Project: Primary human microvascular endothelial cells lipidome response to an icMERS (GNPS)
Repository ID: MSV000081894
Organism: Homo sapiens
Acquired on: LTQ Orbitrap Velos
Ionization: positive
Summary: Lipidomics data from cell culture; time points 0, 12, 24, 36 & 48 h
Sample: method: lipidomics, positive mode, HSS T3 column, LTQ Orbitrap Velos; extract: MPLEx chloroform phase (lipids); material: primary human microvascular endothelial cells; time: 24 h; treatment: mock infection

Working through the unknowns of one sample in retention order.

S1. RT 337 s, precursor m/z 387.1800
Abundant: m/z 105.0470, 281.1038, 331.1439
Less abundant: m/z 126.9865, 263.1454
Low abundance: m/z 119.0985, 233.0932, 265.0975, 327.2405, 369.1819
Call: Tentative composition C22H27O6+. This scan alone may not settle the call. Much of the strong signal is not assigned to this ion.

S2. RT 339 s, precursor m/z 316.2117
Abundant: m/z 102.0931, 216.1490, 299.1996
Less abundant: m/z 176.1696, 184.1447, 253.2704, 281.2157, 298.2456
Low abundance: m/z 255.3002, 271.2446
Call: The ion is C16H30NO5+. This scan alone may not settle the call. Much of the strong signal is not assigned to this ion.

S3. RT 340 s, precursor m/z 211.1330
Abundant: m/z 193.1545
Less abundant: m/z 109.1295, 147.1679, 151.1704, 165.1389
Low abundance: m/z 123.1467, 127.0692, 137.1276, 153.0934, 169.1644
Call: The ion is C12H19O3+. This scan alone may not settle the call. Much of the strong signal is not assigned to this ion.

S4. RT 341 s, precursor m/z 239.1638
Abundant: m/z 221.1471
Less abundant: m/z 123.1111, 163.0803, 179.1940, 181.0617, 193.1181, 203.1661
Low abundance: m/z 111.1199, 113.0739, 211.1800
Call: Tentative composition C14H23O3+. This scan alone may not settle the call. Much of the strong signal is not assigned to this ion.

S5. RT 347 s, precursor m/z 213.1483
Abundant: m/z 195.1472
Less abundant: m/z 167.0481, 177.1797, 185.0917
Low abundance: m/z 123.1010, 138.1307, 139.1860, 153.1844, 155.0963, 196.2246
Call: The ion is C12H21O3+. This scan alone may not settle the call. Much of the strong signal is not assigned to this ion.

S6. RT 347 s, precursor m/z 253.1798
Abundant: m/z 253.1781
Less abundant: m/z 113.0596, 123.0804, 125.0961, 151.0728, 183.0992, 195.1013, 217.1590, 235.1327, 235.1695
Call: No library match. No formula scored well. Losses from the precursor: H2O to 235.1695, 2 H2O to 217.1590. Small ions: 125.0961 C8H13O+, 123.0804 C8H11O+, 113.0596 C6H9O2+.

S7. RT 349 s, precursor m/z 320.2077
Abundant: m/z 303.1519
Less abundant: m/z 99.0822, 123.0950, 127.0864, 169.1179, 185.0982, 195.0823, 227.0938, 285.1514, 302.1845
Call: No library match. No formula scored well. Small ions: 127.0864 C6H11N2O+.

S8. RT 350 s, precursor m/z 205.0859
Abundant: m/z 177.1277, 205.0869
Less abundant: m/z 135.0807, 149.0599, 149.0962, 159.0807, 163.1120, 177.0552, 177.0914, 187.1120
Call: Tentative composition C12H13O3+.
Annotated peaks: 205.0869 = C12H13O3+ precursor; 177.0914 = C11H13O2+ (CO lost); 177.0552 = C10H9O3+ (C2H4 lost); 159.0807 = C11H11O+ (CH2O2 lost); 149.0962 = C10H13O+ (C2O2 lost); 149.0599 = C9H9O2+ (C3H4O lost); 135.0807 = C9H11O+ (C3H2O2 lost)

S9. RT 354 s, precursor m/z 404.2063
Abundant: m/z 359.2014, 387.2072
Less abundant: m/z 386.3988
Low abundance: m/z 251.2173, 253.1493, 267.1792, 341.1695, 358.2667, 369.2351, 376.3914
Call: Tentative composition C22H30NO6+.

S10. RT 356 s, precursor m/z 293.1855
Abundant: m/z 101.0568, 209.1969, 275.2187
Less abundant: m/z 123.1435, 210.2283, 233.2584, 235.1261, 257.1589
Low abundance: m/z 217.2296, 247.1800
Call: Tentative composition C16H25N2O3+. Much of the strong signal is not assigned to this ion.

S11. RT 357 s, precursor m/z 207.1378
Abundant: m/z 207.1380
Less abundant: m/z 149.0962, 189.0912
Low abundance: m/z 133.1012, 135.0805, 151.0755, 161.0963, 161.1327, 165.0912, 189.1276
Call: C13H19O2+; most likely C13H18O2 as [M+H]+. No structure assigned.
Annotated peaks: 207.1380 = C13H19O2+ precursor; 189.1276 = C13H17O+ (H2O lost); 165.0912 = C10H13O2+ (C3H6 lost); 161.1327 = C12H17+ (CH2O2 lost); 161.0963 = C11H13O+ (C2H6O lost); 151.0755 = C9H11O2+ (C4H8 lost); 149.0962 = C10H13O+ (C3H6O lost); 135.0805 = C9H11O+ (C4H8O lost); 133.1012 = C10H13+ (C3H6O2 lost)

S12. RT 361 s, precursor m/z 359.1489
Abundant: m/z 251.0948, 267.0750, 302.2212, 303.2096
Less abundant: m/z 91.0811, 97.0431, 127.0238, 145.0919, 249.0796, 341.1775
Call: The ion is C20H23O6+. This scan alone may not settle the call. Much of the strong signal is not assigned to this ion.

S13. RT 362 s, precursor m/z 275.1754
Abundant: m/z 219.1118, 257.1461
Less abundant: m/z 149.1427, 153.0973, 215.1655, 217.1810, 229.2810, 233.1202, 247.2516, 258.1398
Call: Tentative composition C16H23N2O2+. This ion alone may not settle the call. Much of the strong signal is not assigned to this ion.

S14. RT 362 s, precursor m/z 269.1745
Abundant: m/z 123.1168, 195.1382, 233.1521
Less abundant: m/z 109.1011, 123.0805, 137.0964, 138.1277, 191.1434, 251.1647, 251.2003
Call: C15H25O4+; most likely C15H24O4 as [M+H]+. No structure assigned.
Annotated peaks: 251.1647 = C15H23O3+ (H2O lost); 195.1382 = C12H19O2+ (C3H6O2 lost); 191.1434 = C13H19O+ (C2H6O3 lost); 137.0964 = C9H13O+ (C6H12O3 lost); 123.1168 = C9H15+ (C6H10O4 lost); 123.0805 = C8H11O+ (C7H14O3 lost); 109.1011 = C8H13+ (C7H12O4 lost)

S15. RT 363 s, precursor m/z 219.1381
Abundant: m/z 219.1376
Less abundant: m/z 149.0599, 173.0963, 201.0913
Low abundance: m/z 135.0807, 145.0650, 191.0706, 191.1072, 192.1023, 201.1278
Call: C14H19O2+; most likely C14H18O2 as [M+H]+. No structure assigned.
Annotated peaks: 219.1376 = C14H19O2+ precursor; 201.1278 = C14H17O+ (H2O lost); 191.1072 = C12H15O2+ (C2H4 lost); 173.0963 = C12H13O+ (C2H6O lost); 149.0599 = C9H9O2+ (C5H10 lost); 145.0650 = C10H9O+ (C4H10O lost); 135.0807 = C9H11O+ (C5H8O lost)

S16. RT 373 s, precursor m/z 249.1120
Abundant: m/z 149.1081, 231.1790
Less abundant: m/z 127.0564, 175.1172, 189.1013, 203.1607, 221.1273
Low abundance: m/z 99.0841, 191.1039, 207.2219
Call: The ion is C14H17O4+. This scan alone may not settle the call. Much of the strong signal is not assigned to this ion.

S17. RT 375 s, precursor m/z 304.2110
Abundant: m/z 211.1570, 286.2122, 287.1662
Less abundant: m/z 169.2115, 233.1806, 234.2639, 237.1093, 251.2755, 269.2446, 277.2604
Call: Tentative composition C15H30NO5+. This scan alone may not settle the call. Much of the strong signal is not assigned to this ion.

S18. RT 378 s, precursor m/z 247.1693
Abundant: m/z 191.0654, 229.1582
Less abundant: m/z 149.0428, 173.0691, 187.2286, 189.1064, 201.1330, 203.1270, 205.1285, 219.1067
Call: Tentative composition C16H23O2+. Much of the strong signal is not assigned to this ion.

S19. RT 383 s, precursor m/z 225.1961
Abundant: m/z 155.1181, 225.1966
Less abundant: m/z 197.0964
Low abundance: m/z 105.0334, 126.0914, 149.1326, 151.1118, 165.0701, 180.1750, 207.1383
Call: C13H25N2O+; most likely C13H24N2O as [M+H]+. No structure assigned.
Annotated peaks: 225.1966 = C13H25N2O+ precursor; 180.1750 = C12H22N+ (CH3NO lost); 155.1181 = C8H15N2O+ (C5H10 lost); 151.1118 = C10H15O+ (C3H10N2 lost); 126.0914 = C7H12NO+ (C6H13N lost); 105.0334 = C7H5O+ (C6H20N2 lost)

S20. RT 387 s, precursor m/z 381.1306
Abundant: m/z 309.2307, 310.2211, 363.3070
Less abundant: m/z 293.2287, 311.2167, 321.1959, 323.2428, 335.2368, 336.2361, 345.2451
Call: Tentative composition C20H22NaO6+. Much of the strong signal is not assigned to this ion.

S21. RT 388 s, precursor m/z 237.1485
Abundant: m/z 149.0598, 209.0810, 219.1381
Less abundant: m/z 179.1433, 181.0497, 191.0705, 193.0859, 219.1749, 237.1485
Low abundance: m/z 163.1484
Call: C14H21O3+; most likely C14H20O3 as [M+H]+. No structure assigned.

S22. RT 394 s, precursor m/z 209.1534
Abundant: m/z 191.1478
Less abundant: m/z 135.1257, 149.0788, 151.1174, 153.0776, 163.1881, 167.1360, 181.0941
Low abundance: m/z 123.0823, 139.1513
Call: Tentative composition C13H21O2+. Much of the strong signal is not assigned to this ion.

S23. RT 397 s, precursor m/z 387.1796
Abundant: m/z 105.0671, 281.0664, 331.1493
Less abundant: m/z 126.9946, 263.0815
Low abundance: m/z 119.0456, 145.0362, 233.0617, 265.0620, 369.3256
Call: Tentative composition C22H27O6+. This scan alone may not settle the call. Much of the strong signal is not assigned to this ion.

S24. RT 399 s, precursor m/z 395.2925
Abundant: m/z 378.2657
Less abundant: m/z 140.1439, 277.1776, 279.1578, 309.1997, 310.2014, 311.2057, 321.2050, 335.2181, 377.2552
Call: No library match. No formula scored well. Losses from the precursor: NH3 to 378.2657. Small ions: 140.1439 C9H18N+.

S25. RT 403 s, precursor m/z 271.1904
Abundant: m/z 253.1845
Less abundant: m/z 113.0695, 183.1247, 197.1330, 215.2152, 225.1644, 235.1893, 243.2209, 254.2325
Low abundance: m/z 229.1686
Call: Tentative composition C15H27O4+. Much of the strong signal is not assigned to this ion.

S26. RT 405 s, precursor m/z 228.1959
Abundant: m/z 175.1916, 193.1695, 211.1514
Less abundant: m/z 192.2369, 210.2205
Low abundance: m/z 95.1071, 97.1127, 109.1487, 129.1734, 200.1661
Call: Tentative composition C13H26NO2+. This scan alone may not settle the call. Much of the strong signal is not assigned to this ion.

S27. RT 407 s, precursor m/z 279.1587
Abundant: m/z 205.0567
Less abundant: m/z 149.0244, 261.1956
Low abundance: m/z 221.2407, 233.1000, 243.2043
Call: Tentative composition C16H23O4+. Much of the strong signal is not assigned to this ion.

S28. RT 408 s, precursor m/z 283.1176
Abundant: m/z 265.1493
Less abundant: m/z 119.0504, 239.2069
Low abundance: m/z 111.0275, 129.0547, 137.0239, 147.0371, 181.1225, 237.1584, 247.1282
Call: Tentative composition C14H19O6+. This scan alone may not settle the call. Much of the strong signal is not assigned to this ion.

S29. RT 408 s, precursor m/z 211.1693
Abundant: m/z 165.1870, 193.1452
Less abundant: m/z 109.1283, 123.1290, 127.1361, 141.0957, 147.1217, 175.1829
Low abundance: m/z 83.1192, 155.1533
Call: The ion is C13H23O2+. This scan alone may not settle the call. Much of the strong signal is not assigned to this ion.

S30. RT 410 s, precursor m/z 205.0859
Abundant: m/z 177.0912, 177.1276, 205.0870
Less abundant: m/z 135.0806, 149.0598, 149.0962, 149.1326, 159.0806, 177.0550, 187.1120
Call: Tentative composition C12H13O3+.
Annotated peaks: 205.0870 = C12H13O3+ precursor; 177.0912 = C11H13O2+ (CO lost); 177.0550 = C10H9O3+ (C2H4 lost); 159.0806 = C11H11O+ (CH2O2 lost); 149.0962 = C10H13O+ (C2O2 lost); 149.0598 = C9H9O2+ (C3H4O lost); 135.0806 = C9H11O+ (C3H2O2 lost)

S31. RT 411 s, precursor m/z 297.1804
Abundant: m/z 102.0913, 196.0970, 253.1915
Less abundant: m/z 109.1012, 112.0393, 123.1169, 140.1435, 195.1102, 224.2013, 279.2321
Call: Tentative composition C15H25N2O4+. This scan alone may not settle the call.
Annotated peaks: 253.1915 = C14H25N2O2+ (CO2 lost); 196.0970 = C10H14NO3+ (C5H11NO lost); 140.1435 = C9H18N+ (C6H7NO4 lost); 123.1169 = C9H15+ (C6H10N2O4 lost); 112.0393 = C5H6NO2+ (C10H19NO2 lost); 109.1012 = C8H13+ (C7H12N2O4 lost); 102.0913 = C5H12NO+ (C10H13NO3 lost)

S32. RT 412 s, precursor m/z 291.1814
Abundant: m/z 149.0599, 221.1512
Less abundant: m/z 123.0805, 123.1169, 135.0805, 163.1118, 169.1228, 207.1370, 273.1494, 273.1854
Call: Tentative composition C14H27O6+. The call may need more than this one scan.
Annotated peaks: 207.1370 = C13H19O2+ (CH8O4 lost); 169.1228 = C10H17O2+ (C4H10O4 lost); 163.1118 = C11H15O+ (C3H12O5 lost); 149.0599 = C9H9O2+ (C5H18O4 lost); 135.0805 = C9H11O+ (C5H16O5 lost); 123.1169 = C9H15+ (C5H12O6 lost); 123.0805 = C8H11O+ (C6H16O5 lost)

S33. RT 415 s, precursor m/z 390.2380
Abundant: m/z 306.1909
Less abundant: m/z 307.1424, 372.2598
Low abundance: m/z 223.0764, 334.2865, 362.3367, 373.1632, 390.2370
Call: The ion is C21H32N3O4+. This scan alone may not settle the call.

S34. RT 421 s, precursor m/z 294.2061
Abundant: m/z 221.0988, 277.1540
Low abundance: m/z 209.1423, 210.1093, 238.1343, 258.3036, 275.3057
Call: Tentative composition C17H28NO3+. This scan alone may not settle the call. Much of the strong signal is not assigned to this ion.
